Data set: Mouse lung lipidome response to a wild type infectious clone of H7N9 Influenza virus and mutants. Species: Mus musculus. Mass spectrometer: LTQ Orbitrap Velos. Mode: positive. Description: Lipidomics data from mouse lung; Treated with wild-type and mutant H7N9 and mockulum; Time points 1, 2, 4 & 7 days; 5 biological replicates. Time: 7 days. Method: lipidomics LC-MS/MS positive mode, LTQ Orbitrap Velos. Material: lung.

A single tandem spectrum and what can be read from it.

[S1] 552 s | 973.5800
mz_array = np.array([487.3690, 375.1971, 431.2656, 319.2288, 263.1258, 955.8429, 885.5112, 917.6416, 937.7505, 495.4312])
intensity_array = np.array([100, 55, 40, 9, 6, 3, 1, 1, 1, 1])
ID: Likely formula C29H43O4P ([2M+H]+, ion C58H87O8P2+). This ion alone may not settle the call.
Peak formulas, by exact mass: 263.1258 = C15H19O4+ | 431.2656 = C19H45O6P2+
